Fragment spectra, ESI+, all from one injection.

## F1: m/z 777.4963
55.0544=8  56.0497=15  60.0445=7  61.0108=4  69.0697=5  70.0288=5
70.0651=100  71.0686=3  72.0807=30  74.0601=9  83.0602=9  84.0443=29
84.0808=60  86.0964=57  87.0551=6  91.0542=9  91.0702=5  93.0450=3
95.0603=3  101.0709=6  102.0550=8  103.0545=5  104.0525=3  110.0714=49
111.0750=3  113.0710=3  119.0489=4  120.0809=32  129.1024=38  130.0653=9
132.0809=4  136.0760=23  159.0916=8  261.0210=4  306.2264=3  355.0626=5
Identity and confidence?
Small ions: 159.0916 C10H11N2+, 136.0760 C8H10NO+, 130.0653 C9H8N+, 110.0714 C5H8N3+, 103.0545 C8H7+, 102.0550 C4H8NO2+, 101.0709 C4H9N2O+, 91.0542 C7H7+, 87.0551 C3H7N2O+, 86.0964 C5H12N+, 84.0808 C5H10N+, 84.0443 C4H6NO+, 83.0602 C4H7N2+, 74.0601 C3H8NO+, 72.0807 C4H10N+, 70.0651 C4H8N+, 60.0445 C2H6NO+, 56.0497 C3H6N+, 55.0544 C4H7+. Observed at 4.8 min.

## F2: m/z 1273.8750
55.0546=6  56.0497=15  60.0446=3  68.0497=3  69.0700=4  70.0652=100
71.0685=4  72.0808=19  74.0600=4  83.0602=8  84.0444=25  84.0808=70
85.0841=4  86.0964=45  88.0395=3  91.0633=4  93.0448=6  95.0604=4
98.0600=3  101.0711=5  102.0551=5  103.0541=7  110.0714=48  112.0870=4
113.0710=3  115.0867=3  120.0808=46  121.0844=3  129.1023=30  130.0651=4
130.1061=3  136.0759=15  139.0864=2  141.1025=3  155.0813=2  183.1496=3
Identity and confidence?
Small ions: 136.0759 C8H10NO+, 110.0714 C5H8N3+, 103.0541 C8H7+, 101.0711 C4H9N2O+, 93.0448 C5H5N2+, 86.0964 C5H12N+, 84.0808 C5H10N+, 84.0444 C4H6NO+, 83.0602 C4H7N2+, 72.0808 C4H10N+, 70.0652 C4H8N+, 56.0497 C3H6N+, 55.0546 C4H7+. Observed at 4.8 min.

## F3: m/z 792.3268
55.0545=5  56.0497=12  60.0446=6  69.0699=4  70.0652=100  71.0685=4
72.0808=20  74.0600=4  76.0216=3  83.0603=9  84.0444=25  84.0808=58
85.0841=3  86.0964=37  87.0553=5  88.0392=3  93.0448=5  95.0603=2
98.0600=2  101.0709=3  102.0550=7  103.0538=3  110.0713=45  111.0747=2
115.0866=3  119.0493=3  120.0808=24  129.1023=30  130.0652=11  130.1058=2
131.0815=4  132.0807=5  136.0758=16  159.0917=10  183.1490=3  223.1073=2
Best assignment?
Small ions: 159.0917 C10H11N2+, 136.0758 C8H10NO+, 130.0652 C9H8N+, 110.0713 C5H8N3+, 102.0550 C4H8NO2+, 93.0448 C5H5N2+, 86.0964 C5H12N+, 84.0808 C5H10N+, 84.0444 C4H6NO+, 83.0603 C4H7N2+, 72.0808 C4H10N+, 70.0652 C4H8N+, 60.0446 C2H6NO+, 56.0497 C3H6N+. Observed at 4.8 min.

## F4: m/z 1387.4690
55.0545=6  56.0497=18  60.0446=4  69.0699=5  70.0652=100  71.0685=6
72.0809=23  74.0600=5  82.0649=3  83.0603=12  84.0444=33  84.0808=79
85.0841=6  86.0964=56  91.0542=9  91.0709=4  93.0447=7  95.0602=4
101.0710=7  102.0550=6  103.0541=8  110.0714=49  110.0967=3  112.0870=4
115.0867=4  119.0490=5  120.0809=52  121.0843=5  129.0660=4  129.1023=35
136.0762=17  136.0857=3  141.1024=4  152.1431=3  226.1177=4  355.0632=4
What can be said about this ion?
Small ions: 136.0762 C8H10NO+, 110.0714 C5H8N3+, 103.0541 C8H7+, 102.0550 C4H8NO2+, 101.0710 C4H9N2O+, 93.0447 C5H5N2+, 91.0542 C7H7+, 86.0964 C5H12N+, 84.0808 C5H10N+, 84.0444 C4H6NO+, 83.0603 C4H7N2+, 72.0809 C4H10N+, 70.0652 C4H8N+, 56.0497 C3H6N+, 55.0545 C4H7+. Observed at 4.8 min.

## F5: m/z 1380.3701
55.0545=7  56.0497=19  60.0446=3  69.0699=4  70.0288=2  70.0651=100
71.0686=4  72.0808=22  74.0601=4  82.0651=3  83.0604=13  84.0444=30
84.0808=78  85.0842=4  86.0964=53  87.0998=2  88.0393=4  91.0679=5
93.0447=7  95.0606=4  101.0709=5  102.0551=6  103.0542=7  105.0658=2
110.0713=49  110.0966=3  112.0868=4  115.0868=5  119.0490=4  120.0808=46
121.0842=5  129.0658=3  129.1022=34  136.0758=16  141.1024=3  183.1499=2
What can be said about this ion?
Small ions: 136.0758 C8H10NO+, 110.0713 C5H8N3+, 103.0542 C8H7+, 102.0551 C4H8NO2+, 101.0709 C4H9N2O+, 93.0447 C5H5N2+, 86.0964 C5H12N+, 84.0808 C5H10N+, 84.0444 C4H6NO+, 83.0604 C4H7N2+, 72.0808 C4H10N+, 70.0651 C4H8N+, 56.0497 C3H6N+, 55.0545 C4H7+. Observed at 4.8 min.

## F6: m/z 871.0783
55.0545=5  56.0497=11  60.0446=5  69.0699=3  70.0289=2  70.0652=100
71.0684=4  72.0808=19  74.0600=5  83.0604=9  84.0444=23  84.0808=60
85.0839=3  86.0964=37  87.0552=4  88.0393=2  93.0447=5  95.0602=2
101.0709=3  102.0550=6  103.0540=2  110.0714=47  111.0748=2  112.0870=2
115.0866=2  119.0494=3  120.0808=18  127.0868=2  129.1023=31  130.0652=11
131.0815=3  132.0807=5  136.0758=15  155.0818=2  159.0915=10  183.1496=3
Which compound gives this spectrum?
Small ions: 159.0915 C10H11N2+, 136.0758 C8H10NO+, 130.0652 C9H8N+, 110.0714 C5H8N3+, 102.0550 C4H8NO2+, 93.0447 C5H5N2+, 86.0964 C5H12N+, 84.0808 C5H10N+, 84.0444 C4H6NO+, 83.0604 C4H7N2+, 72.0808 C4H10N+, 70.0652 C4H8N+, 60.0446 C2H6NO+, 56.0497 C3H6N+, 55.0545 C4H7+. Observed at 4.8 min.

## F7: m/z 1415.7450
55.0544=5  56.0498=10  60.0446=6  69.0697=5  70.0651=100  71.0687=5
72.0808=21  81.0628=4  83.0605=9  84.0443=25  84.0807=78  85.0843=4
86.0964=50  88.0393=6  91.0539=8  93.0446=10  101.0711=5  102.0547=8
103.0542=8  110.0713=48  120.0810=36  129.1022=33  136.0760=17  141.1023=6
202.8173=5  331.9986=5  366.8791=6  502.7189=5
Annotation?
Small ions: 141.1023 C7H13N2O+, 136.0760 C8H10NO+, 110.0713 C5H8N3+, 103.0542 C8H7+, 102.0547 C4H8NO2+, 93.0446 C5H5N2+, 91.0539 C7H7+, 88.0393 C3H6NO2+, 86.0964 C5H12N+, 84.0807 C5H10N+, 84.0443 C4H6NO+, 83.0605 C4H7N2+, 72.0808 C4H10N+, 70.0651 C4H8N+, 69.0697 C5H9+, 60.0446 C2H6NO+, 56.0498 C3H6N+. Observed at 4.8 min.

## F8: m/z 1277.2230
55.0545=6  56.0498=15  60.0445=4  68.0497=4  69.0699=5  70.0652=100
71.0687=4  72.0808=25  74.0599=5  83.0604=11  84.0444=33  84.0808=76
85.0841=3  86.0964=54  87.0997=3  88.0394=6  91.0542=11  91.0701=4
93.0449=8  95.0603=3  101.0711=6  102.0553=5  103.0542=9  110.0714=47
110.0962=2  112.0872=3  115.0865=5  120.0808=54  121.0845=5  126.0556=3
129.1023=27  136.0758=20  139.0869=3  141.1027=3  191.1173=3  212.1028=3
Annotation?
Small ions: 136.0758 C8H10NO+, 115.0865 C5H11N2O+, 110.0714 C5H8N3+, 103.0542 C8H7+, 101.0711 C4H9N2O+, 93.0449 C5H5N2+, 91.0542 C7H7+, 88.0394 C3H6NO2+, 86.0964 C5H12N+, 84.0808 C5H10N+, 84.0444 C4H6NO+, 83.0604 C4H7N2+, 72.0808 C4H10N+, 70.0652 C4H8N+, 69.0699 C5H9+, 56.0498 C3H6N+, 55.0545 C4H7+. Observed at 4.8 min.

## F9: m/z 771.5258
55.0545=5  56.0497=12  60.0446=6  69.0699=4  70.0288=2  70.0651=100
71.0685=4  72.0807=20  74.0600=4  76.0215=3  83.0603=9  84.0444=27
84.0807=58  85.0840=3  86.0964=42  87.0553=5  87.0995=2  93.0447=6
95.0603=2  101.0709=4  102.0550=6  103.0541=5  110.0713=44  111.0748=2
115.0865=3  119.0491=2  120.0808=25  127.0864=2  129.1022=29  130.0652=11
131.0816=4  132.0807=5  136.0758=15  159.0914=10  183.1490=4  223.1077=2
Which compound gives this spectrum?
Small ions: 159.0914 C10H11N2+, 136.0758 C8H10NO+, 132.0807 C9H10N+, 130.0652 C9H8N+, 110.0713 C5H8N3+, 102.0550 C4H8NO2+, 93.0447 C5H5N2+, 86.0964 C5H12N+, 84.0807 C5H10N+, 84.0444 C4H6NO+, 83.0603 C4H7N2+, 72.0807 C4H10N+, 70.0651 C4H8N+, 60.0446 C2H6NO+, 56.0497 C3H6N+. Observed at 4.8 min.

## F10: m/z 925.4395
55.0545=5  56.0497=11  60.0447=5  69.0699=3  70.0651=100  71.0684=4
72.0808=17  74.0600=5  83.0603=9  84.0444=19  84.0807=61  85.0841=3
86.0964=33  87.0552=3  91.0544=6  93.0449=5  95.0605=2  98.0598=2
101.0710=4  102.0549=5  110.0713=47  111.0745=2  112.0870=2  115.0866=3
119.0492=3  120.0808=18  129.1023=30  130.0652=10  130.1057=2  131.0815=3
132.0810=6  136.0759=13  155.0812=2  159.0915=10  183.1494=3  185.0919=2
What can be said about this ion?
Small ions: 159.0915 C10H11N2+, 136.0759 C8H10NO+, 132.0810 C9H10N+, 130.0652 C9H8N+, 110.0713 C5H8N3+, 102.0549 C4H8NO2+, 93.0449 C5H5N2+, 91.0544 C7H7+, 86.0964 C5H12N+, 84.0807 C5H10N+, 84.0444 C4H6NO+, 83.0603 C4H7N2+, 72.0808 C4H10N+, 70.0651 C4H8N+, 56.0497 C3H6N+, 55.0545 C4H7+. Observed at 4.8 min.

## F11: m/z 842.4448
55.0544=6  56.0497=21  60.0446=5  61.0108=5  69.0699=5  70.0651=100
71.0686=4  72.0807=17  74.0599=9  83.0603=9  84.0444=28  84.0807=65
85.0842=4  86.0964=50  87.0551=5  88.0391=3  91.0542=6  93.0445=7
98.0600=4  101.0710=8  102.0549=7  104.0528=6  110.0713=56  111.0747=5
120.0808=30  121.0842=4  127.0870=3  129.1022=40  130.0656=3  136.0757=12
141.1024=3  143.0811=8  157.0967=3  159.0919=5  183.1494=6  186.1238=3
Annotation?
Small ions: 159.0919 C10H11N2+, 143.0811 C6H11N2O2+, 136.0757 C8H10NO+, 110.0713 C5H8N3+, 102.0549 C4H8NO2+, 101.0710 C4H9N2O+, 93.0445 C5H5N2+, 91.0542 C7H7+, 86.0964 C5H12N+, 84.0807 C5H10N+, 84.0444 C4H6NO+, 83.0603 C4H7N2+, 74.0599 C3H8NO+, 72.0807 C4H10N+, 70.0651 C4H8N+, 60.0446 C2H6NO+, 56.0497 C3H6N+, 55.0544 C4H7+. Observed at 4.8 min.

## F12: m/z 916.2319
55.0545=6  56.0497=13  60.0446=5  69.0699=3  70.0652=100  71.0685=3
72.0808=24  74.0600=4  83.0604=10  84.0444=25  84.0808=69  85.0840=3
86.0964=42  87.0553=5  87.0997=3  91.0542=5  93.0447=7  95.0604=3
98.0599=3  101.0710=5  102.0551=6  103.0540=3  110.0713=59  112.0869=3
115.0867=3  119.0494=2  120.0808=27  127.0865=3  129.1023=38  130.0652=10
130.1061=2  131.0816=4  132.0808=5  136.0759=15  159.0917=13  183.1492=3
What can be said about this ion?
Small ions: 159.0917 C10H11N2+, 136.0759 C8H10NO+, 132.0808 C9H10N+, 130.0652 C9H8N+, 110.0713 C5H8N3+, 102.0551 C4H8NO2+, 93.0447 C5H5N2+, 91.0542 C7H7+, 87.0553 C3H7N2O+, 86.0964 C5H12N+, 84.0808 C5H10N+, 84.0444 C4H6NO+, 83.0604 C4H7N2+, 72.0808 C4H10N+, 70.0652 C4H8N+, 60.0446 C2H6NO+, 56.0497 C3H6N+, 55.0545 C4H7+. Observed at 4.8 min.

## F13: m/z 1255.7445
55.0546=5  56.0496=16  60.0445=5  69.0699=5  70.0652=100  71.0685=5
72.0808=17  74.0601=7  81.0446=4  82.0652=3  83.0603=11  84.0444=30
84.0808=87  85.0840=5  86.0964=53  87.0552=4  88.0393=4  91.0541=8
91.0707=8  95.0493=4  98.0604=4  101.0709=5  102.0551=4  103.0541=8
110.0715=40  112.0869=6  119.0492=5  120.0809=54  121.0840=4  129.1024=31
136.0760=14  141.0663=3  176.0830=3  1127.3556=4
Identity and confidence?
Small ions: 136.0760 C8H10NO+, 112.0869 C5H10N3+, 110.0715 C5H8N3+, 103.0541 C8H7+, 101.0709 C4H9N2O+, 91.0541 C7H7+, 86.0964 C5H12N+, 84.0808 C5H10N+, 84.0444 C4H6NO+, 83.0603 C4H7N2+, 74.0601 C3H8NO+, 72.0808 C4H10N+, 70.0652 C4H8N+, 56.0496 C3H6N+, 55.0546 C4H7+. Observed at 4.8 min.

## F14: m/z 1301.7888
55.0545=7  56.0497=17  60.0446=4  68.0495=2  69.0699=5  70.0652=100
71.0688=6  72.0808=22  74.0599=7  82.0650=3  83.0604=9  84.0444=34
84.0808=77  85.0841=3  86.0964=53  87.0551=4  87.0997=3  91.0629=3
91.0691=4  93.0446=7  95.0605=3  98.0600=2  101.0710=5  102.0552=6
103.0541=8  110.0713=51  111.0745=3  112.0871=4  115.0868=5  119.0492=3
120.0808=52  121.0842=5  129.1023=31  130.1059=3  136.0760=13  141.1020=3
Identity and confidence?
Small ions: 136.0760 C8H10NO+, 115.0868 C5H11N2O+, 110.0713 C5H8N3+, 103.0541 C8H7+, 102.0552 C4H8NO2+, 101.0710 C4H9N2O+, 93.0446 C5H5N2+, 86.0964 C5H12N+, 84.0808 C5H10N+, 84.0444 C4H6NO+, 83.0604 C4H7N2+, 74.0599 C3H8NO+, 72.0808 C4H10N+, 70.0652 C4H8N+, 69.0699 C5H9+, 56.0497 C3H6N+, 55.0545 C4H7+. Observed at 4.8 min.

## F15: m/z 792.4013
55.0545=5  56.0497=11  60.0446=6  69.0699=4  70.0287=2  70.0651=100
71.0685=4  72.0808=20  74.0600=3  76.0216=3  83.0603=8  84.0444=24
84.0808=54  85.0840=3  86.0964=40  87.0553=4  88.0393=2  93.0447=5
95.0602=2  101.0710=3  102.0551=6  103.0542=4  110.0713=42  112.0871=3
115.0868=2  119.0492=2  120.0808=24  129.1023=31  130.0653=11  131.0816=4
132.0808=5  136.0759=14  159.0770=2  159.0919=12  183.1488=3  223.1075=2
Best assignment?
Small ions: 159.0919 C10H11N2+, 136.0759 C8H10NO+, 132.0808 C9H10N+, 130.0653 C9H8N+, 110.0713 C5H8N3+, 102.0551 C4H8NO2+, 93.0447 C5H5N2+, 86.0964 C5H12N+, 84.0808 C5H10N+, 84.0444 C4H6NO+, 83.0603 C4H7N2+, 72.0808 C4H10N+, 70.0651 C4H8N+, 60.0446 C2H6NO+, 56.0497 C3H6N+, 55.0545 C4H7+. Observed at 4.8 min.

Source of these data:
Source: Mus musculus
Instrument: Q Exactive
Study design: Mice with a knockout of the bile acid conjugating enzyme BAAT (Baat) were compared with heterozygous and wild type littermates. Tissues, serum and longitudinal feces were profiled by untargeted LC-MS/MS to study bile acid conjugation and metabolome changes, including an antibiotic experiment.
Sample: material: liver; extract: 70% methanol
Data set: BAAT knockout mouse metabolome
